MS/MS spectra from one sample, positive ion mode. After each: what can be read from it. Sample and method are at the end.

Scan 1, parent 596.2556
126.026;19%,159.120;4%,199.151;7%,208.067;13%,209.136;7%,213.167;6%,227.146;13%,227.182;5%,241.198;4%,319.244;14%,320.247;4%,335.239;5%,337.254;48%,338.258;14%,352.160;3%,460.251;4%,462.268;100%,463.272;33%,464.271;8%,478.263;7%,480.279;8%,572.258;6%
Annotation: [M+H]+ of C26H45NO10S2; a weak lead is 3-Sulfocholyltaurine, CC(CCC(=O)NCCS(=O)(=O)O)C1CCC2C3C(O)CC4CC(OS(=O)(=O)O)CCC4(C)C3CC(O)C12C or something close to it. Likely class: Steroids and steroid derivatives. tR 248 s.
Peak formulas, by exact mass: 199.151: C15H19+; 208.067: C7H14NO4S+; 209.136: C16H17+; 213.167: C16H21+; 227.146: C16H19O+; 227.182: C17H23+; 241.198: C18H25+; 319.244: C24H31+; 335.239: C24H31O+; 337.254: C24H33O+
Ranked candidates for C26H45NO10S2 [M+H]+: 3-Sulfocholyltaurine, CC(CCC(=O)NCCS(=O)(=O)O)C1CCC2C3C(O)CC4CC(OS(=O)(=O)O)CCC4(C)C3CC(O)C12C, p=40%; CC(CCC(=O)NCCS(=O)(=O)O)C1CCC2C3C(OS(=O)(=O)O)CC4CC(O)CCC4(C)C3CC(O)C12C, p=13%; CC(CCC(=O)NCCS(=O)(=O)O)C1CCC2C3C(OS(=O)(=O)O)C(O)C4CC(O)CCC4(C)C3CCC12C, p=6%; other, p=41%

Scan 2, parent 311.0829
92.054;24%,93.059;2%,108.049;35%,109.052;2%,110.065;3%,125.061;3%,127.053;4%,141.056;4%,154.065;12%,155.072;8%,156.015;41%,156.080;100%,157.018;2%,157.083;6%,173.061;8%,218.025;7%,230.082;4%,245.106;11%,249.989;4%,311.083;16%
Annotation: Likely Sulfadimethoxine, COc1cc(NS(=O)(=O)c2ccc(N)cc2)nc(OC)n1 (C12H14N4O4S, [M+H]+). Likely class: Benzene and substituted derivatives. tR 249 s.
Peak formulas, by exact mass: 92.054: C3H10NS+; 108.049: C3H10NOS+; 141.056: C7H9O3+; 155.072: C8H11O3+; 218.025: C6H8N3O4S+ from *S(=O)(=O)Nc1cc(OC)nc(OC)n1; 245.106: C12H13N4O2+ (loss of H2O2S); 311.083: C12H15N4O4S+ precursor
Ranked candidates for C12H14N4O4S [M+H]+: Sulfadimethoxine, COc1cc(NS(=O)(=O)c2ccc(N)cc2)nc(OC)n1, p=79%; sulphamoprine, COc1cc(OC)nc(NS(=O)(=O)c2ccc(N)cc2)n1, p=9%; Sulfadoxine, COc1ncnc(NS(=O)(=O)c2ccc(N)cc2)c1OC, p=5%; other, p=7%

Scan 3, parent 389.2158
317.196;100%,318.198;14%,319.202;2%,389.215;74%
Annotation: Tentative composition C17H34NaO8+. tR 251 s.
Peak formulas, by exact mass: 317.196: C14H30NaO6+ (loss of C3H4O2); 389.215: C17H34NaO8+ precursor
Ranked candidates for C17H34O8 [M+Na]+: CCCCOCCOCCOCCOCCOCCOCCC(=O)O, p=37%; other, p=63%

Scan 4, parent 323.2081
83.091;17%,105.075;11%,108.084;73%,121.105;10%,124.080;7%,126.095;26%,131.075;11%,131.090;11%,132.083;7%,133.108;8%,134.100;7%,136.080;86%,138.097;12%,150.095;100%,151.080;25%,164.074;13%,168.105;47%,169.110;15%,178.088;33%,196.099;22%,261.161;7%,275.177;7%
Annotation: Tentative composition C15H31O7+. Another ion of the same compound would help confirm this. Some main peaks are unassigned, so the spectrum may be mixed. tR 252 s.

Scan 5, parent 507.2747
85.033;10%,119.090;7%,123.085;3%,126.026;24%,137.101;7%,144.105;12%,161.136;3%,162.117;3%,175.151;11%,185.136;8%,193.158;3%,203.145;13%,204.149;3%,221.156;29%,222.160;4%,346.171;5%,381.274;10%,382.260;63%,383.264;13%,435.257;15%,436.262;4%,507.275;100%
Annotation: Tentative composition C23H43N2O8S+. tR 253 s.
Peak formulas, by exact mass: 119.090: C6H15S+; 161.136: C9H21S+; 185.136: C14H17+; 203.145: C14H19O+; 221.156: C14H21O2+; 346.171: C16H28NO5S+; 507.275: C23H43N2O8S+ precursor

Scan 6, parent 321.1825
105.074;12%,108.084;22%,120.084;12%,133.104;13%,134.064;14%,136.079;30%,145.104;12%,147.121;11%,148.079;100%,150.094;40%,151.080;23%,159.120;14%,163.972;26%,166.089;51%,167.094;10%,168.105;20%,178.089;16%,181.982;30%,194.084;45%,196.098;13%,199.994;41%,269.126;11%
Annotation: Tentative composition C17H25N2O4+. This spectrum alone may not be enough to confirm it. Some main peaks are unassigned, so the spectrum may be mixed. tR 253 s.

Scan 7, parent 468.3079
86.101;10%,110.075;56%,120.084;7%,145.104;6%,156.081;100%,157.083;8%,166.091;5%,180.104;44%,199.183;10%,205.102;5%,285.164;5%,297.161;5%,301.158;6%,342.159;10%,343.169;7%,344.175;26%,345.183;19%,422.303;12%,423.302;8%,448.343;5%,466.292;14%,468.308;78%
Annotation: Tentative composition C24H42N3O6+. A better scan would help confirm this. tR 255 s.
Peak formulas, by exact mass: 145.104: C11H13+; 156.081: C11H10N+; 180.104: C10H14NO2+; 199.183: C11H23N2O+; 205.102: C16H13+; 422.303: C23H40N3O4+ (loss of CH2O2); 468.308: C24H42N3O6+ precursor

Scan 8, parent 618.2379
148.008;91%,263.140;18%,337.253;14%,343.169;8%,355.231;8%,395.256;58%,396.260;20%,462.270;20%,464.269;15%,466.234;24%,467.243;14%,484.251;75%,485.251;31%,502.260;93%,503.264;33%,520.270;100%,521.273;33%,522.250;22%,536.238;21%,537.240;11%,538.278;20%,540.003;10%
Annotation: Tentative composition C26H45NNaO10S2+. tR 256 s.
Peak formulas, by exact mass: 148.008: C4H6NO3S+; 337.253: C22H34NaO+
Ranked candidates for C26H45NO10S2 [M+Na]+: 3-Sulfocholyltaurine, CC(CCC(=O)NCCS(=O)(=O)O)C1CCC2C3C(O)CC4CC(OS(=O)(=O)O)CCC4(C)C3CC(O)C12C, p=20%; other, p=80%

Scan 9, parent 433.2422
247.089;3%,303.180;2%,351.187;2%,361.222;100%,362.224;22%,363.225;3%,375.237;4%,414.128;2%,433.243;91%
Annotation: Likely formula C19H38O9 ([M+Na]+, ion C19H38NaO9+). Likely class: Carboxylic acids and derivatives. tR 257 s.
Peak formulas, by exact mass: 361.222: C16H34NaO7+ (loss of C3H4O2); 433.243: C19H38NaO9+ precursor
Ranked candidates for C19H38O9 [M+Na]+: CCCCOCCOCCOCCOCCOCCOCCOCCC(=O)O, p=23%; other, p=77%

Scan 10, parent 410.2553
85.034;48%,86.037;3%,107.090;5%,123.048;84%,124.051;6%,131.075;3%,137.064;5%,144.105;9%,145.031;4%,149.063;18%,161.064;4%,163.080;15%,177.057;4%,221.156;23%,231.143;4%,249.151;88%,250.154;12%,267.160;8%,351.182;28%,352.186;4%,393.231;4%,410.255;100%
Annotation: Tentative composition C22H36NO6+. tR 258 s.

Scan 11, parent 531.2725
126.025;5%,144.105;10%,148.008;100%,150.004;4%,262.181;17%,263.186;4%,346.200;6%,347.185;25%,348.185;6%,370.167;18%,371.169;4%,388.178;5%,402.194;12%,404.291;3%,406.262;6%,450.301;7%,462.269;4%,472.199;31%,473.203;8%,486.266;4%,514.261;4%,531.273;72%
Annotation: Likely formula C23H44N2O8S ([M+Na]+, ion C23H44N2NaO8S+). tR 261 s.
Peak formulas, by exact mass: 148.008: C4H6NO3S+; 150.004: C3H4NO6+; 370.167: C16H29NNaO5S+; 388.178: C16H31NNaO6S+; 406.262: C21H37NNaO5+; 472.199: C20H35NNaO8S+ (loss of C3H9N)
Ranked candidates for C23H44N2O8S [M+Na]+: C[N+](C)(C)CC(CC(=O)[O-])OC(=O)CCCCCCCCCCCCC(=O)NCCS(=O)(=O)O (in silico), p=20%; other, p=80%

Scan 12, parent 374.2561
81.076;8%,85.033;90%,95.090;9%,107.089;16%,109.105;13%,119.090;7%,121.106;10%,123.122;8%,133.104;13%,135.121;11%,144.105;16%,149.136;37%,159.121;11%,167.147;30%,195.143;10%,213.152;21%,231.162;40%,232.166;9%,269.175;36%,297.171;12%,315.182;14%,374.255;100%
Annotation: Tentative composition C19H36NO6+. Some main peaks are unassigned, so the spectrum may be mixed. tR 261 s.

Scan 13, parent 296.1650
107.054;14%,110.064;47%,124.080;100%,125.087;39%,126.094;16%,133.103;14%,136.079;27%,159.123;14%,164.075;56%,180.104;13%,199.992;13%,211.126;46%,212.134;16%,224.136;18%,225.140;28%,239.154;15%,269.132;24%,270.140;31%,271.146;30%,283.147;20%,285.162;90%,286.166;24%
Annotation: Unassigned. tR 263 s.

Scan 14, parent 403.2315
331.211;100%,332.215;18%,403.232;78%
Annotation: Likely formula C18H36O8 ([M+Na]+, ion C18H36NaO8+). tR 265 s.
Peak formulas, by exact mass: 331.211: C15H32NaO6+ (loss of C3H4O2); 403.232: C18H36NaO8+ precursor
Ranked candidates for C18H36O8 [M+Na]+: CC(O)COC(C)COC(C)COC(C)COC(C)COCCC(=O)O, p=30%; CCC(C)COCCOCCOCCOCCOCCOCCC(=O)O, p=12%; CC(O)COC(C)COC(C)COC(C)COC(C)COC(C)C(=O)O (in silico), p=3%; other, p=55%

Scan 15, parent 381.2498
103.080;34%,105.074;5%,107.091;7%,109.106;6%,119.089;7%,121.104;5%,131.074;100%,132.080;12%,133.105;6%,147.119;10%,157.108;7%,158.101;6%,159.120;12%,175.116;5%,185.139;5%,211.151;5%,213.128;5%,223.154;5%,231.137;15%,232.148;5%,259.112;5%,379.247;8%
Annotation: Tentative composition C18H37O8+. Another ion of the same compound would help confirm this. Some main peaks are unassigned, so the spectrum may be mixed. tR 267 s.

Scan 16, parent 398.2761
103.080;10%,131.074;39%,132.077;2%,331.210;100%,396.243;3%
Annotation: Tentative composition C18H40NO8+. Another ion of the same compound would help confirm this. tR 268 s.

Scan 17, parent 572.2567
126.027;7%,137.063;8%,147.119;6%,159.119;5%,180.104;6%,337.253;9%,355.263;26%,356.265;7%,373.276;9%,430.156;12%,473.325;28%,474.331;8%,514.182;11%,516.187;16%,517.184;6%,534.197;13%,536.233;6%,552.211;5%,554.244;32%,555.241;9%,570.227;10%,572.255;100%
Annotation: Unassigned. tR 278 s.

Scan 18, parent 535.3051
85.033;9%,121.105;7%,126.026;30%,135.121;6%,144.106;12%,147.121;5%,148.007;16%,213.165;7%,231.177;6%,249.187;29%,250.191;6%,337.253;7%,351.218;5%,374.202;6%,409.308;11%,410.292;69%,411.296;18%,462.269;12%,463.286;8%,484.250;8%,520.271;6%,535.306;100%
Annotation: Tentative composition C25H47N2O8S+. tR 279 s.
Peak formulas, by exact mass: 147.121: C8H19S+; 148.007: C4H6NO3S+; 213.165: C16H21+; 231.177: C16H23O+; 249.187: C16H25O2+; 374.202: C18H32NO5S+; 535.306: C25H47N2O8S+ precursor
Ranked candidates for C25H46N2O8S [M+H]+: C[N+](C)(C)CC(CC(=O)[O-])OC(=O)CCCCCCCC=CCCCCCC(=O)NCCS(=O)(=O)O (in silico), p=22%; other, p=78%

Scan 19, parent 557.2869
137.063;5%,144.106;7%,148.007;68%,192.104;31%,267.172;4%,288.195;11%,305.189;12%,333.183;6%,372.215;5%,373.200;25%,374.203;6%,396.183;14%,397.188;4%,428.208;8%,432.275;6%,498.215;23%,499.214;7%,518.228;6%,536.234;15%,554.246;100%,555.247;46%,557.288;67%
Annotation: Tentative composition C25H46N2NaO8S+. Another ion of the same compound would help confirm this. tR 279 s.
Peak formulas, by exact mass: 148.007: C4H6NO3S+; 192.104: C11H14NO2+; 288.195: C16H27NNaO2+; 396.183: C18H31NNaO5S+; 432.275: C23H39NNaO5+; 498.215: C22H37NNaO8S+ (loss of C3H9N); 499.214: C21H36N2NaO8S+ (loss of C4H10); 557.288: C25H46N2NaO8S+ precursor

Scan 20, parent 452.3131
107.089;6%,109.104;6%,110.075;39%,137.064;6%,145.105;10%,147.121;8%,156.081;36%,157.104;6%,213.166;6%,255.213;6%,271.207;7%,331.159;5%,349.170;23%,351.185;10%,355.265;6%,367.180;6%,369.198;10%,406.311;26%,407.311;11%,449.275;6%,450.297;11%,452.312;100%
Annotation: Tentative formulas, best first: C24H42N3O5+ (60% of fragment height). Losses from the precursor: CH2O2 to 406.311. tR 280 s.

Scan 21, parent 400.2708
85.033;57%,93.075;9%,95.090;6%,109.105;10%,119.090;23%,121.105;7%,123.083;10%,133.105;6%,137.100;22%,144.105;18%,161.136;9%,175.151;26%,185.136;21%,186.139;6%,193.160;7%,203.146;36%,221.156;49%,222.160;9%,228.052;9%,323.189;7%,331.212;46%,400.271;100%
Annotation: Composition C21H38NO6+; not identified further. tR 280 s.

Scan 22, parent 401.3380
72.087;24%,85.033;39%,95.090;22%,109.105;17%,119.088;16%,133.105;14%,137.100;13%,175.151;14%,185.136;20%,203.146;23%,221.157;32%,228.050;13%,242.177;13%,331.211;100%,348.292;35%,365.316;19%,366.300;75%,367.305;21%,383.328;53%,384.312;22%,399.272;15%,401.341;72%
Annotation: Likely formula C22H44N2O4 ([M+H]+, ion C22H45N2O4+). tR 283 s.

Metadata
Sample origin: Mus musculus
MS platform: impact
Treatment: Trypanosoma cruzi infection (CL+Luc)
Health: Chagas disease (infected)
Infection phase: post
Time: day 49 post-infection
Extract: 50% methanol
Material: feces
Latitude and longitude as deposited: 32.84 N, 117.26 W
Method: LC-MS C18 positive ESI, maXis Impact
